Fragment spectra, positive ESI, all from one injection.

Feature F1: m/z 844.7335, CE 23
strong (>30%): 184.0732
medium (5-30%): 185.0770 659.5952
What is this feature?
Lipid SM 44:1;O2 (C49H99N2O6P, [M+H]+); chains and positions are not fixed. What was isolated is the M+1 isotope of that ion. (p = 0.93) The spectrum may be mixed. Elutes at 555 s.

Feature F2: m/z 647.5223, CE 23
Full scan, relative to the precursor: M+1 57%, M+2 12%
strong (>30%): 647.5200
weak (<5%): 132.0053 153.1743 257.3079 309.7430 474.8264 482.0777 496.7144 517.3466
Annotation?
Composition C38H72NaO6+; not identified further. This ion alone may not settle the call. Elutes at 555 s.

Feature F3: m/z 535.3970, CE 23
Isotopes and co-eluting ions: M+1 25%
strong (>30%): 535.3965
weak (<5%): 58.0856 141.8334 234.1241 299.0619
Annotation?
Tentative composition C30H56NaO6+. This ion alone may not settle the call. Elutes at 557 s.

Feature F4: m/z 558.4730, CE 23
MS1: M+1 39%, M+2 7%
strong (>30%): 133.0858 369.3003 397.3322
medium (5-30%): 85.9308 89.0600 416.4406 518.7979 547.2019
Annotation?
Composition C32H64NO6+; not identified further. Elutes at 559 s.

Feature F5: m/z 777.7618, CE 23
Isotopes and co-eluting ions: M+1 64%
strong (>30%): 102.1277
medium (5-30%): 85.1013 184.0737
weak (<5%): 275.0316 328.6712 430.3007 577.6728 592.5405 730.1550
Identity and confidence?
Formula: undetermined. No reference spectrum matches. Elutes at 559 s.

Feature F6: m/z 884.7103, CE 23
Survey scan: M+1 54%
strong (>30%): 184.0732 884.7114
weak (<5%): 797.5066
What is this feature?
Tentative composition C51H99NO8P+. (p = 0.84). Elutes at 559 s.
Peak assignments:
- 184.0732 C5H15NO4P+
- 884.7114 precursor

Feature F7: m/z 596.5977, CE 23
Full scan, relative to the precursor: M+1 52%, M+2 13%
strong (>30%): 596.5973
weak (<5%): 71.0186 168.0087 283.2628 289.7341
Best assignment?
Tentative composition C38H78NO3+. Elutes at 560 s.

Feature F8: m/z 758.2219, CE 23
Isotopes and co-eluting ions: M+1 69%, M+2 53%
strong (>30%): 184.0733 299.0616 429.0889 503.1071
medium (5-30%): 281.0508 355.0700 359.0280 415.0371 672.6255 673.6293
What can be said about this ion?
Formula: undetermined. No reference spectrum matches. Elutes at 560 s.

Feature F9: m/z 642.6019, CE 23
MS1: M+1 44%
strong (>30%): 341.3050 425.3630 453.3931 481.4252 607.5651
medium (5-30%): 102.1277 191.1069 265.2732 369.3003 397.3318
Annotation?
Composition C39H80NO5+; not identified further. Some main peaks are unassigned, so the spectrum may be mixed. Elutes at 562 s.

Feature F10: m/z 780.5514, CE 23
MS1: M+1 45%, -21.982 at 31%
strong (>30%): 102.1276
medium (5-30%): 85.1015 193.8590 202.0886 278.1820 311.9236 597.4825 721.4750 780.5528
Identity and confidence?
Tentatively the lipid PC 34:2 (C42H80NO8P, [M+Na]+). (p = 0.53). Elutes at 562 s.
Peak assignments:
- 85.1015 C6H13+
- 102.1276 C6H16N+
- 780.5528 precursor

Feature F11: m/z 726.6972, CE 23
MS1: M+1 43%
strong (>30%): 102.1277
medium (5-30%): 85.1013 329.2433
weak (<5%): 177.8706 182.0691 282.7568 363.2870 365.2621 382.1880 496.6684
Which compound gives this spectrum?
Tentatively the lipid Cer 45:0;O4 (C45H91NO5, [M+H]+). A better scan would help confirm this. (p = 0.59). Elutes at 562 s.
Peak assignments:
- 85.1013 C6H13+
- 102.1277 C6H16N+

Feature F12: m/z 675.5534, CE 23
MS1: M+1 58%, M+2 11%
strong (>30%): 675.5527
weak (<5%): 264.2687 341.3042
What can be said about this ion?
Composition C40H76NaO6+; not identified further. This ion alone may not settle the call. Elutes at 562 s.

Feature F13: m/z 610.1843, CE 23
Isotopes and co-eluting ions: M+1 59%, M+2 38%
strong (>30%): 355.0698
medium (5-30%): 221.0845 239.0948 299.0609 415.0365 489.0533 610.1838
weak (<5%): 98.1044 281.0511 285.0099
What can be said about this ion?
Reads as siloxane background ion. (p = 0.95). Elutes at 562 s.

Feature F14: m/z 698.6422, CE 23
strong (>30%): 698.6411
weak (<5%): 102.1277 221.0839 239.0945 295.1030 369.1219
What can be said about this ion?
Composition C44H85NNaO3+; not identified further. This ion alone may not settle the call. The spectrum may be mixed. Elutes at 563 s.

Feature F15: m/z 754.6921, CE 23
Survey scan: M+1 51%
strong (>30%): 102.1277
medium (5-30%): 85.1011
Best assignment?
Tentative composition C46H92NO6+. (p = 0.83). Elutes at 563 s.
Peak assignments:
- 85.1011 C6H13+

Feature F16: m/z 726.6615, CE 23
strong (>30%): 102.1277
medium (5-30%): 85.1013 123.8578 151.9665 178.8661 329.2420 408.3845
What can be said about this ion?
Tentative composition C44H88NO6+. A better scan would help confirm this. (p = 0.81) The spectrum may be mixed. Elutes at 564 s.
Peak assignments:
- 85.1013 C6H13+
- 102.1277 C6H16N+
- 408.3845 C26H50NO2+

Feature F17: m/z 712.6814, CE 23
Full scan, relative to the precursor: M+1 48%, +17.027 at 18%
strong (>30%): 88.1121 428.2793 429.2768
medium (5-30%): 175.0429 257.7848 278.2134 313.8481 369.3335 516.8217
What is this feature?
Tentative composition C44H90NO5+. Elutes at 564 s.

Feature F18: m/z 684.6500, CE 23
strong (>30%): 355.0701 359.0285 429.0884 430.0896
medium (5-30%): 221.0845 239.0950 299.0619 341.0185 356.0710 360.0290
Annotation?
Tentative composition C42H86NO5+. The call may need more than this one scan. Some main peaks are unassigned, so the spectrum may be mixed. The spectrum may be mixed. Elutes at 564 s.

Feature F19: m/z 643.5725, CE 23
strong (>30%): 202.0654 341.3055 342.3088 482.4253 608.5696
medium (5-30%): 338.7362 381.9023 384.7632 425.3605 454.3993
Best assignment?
Tentative composition C38H76NO6+. What was isolated is the M+1 isotope of that ion. The spectrum may be mixed. Elutes at 564 s.

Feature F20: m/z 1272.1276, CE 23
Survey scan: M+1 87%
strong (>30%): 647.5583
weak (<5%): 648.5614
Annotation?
Tentative composition C78H152NaO10+. Some main peaks are unassigned, so the spectrum may be mixed. Elutes at 565 s.

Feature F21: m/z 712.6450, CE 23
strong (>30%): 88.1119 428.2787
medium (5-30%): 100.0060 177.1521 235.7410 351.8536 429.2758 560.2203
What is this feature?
Tentative composition C43H86NO6+. A better scan would help confirm this. The spectrum may be mixed. Elutes at 565 s.

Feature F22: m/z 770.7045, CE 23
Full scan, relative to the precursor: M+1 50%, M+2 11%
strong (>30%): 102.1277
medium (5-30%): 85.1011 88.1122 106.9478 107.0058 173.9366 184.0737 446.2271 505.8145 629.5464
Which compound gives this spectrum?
Formula: undetermined. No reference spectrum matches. Elutes at 565 s.

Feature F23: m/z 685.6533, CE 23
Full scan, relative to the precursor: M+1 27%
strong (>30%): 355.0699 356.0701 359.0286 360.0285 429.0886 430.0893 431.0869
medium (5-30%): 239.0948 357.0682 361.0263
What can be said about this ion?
Reads as siloxane background ion. (p = 0.95). Elutes at 565 s.

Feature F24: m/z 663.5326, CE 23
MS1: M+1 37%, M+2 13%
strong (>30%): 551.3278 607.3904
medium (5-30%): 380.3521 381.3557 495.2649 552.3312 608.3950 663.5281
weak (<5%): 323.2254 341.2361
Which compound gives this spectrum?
Composition C39H76KO5+; not identified further. This ion alone may not settle the call. Some main peaks are unassigned, so the spectrum may be mixed. Elutes at 565 s.

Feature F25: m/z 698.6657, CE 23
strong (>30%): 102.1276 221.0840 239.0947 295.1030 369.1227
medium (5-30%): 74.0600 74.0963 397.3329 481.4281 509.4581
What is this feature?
Composition C43H88NO5+; not identified further. The spectrum may be mixed. Elutes at 565 s.

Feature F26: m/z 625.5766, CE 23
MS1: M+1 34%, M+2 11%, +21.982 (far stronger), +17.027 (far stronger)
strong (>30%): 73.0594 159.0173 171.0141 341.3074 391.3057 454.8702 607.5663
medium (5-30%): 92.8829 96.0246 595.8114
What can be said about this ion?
Tentative composition C39H77O5+. Elutes at 566 s.

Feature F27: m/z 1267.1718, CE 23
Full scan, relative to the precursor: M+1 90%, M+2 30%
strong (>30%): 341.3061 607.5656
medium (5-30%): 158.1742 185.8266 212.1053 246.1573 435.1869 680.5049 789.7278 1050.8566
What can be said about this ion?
Composition C78H156NO10+; not identified further. This ion alone may not settle the call. Some main peaks are unassigned, so the spectrum may be mixed. Elutes at 566 s.

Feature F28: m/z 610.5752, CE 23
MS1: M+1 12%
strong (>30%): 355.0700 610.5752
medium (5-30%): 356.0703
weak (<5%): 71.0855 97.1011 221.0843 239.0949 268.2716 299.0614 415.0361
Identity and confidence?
Reads as siloxane background ion. (p = 0.95). Elutes at 566 s.

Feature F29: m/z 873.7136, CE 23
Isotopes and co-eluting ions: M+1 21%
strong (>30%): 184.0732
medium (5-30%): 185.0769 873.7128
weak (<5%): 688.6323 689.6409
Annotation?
Lipid PC 42:1 (C50H98NO8P, [M+H]+); chains and positions are not fixed. What was isolated is the M+1 isotope of that ion. (p = 0.93). Elutes at 567 s.

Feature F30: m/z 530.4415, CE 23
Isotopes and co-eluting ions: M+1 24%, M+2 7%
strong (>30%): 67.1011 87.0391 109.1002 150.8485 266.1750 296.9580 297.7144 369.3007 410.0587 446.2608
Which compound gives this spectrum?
Tentative composition C30H60NO6+. Some main peaks are unassigned, so the spectrum may be mixed. Elutes at 567 s.

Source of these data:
Organism: Homo sapiens
Instrument: Thermo Orbitrap Exploris 240
Run details: treatment: HCMV infection (TB40/E-GFP); material: cultured fibroblast cells; strain: HFF-hTERT fibroblasts; time: 72 hours post infection; chromatography: Reversed phase; Phenomenex Kinetex C18 (100 x 2.1mm,2.6um)
Dataset: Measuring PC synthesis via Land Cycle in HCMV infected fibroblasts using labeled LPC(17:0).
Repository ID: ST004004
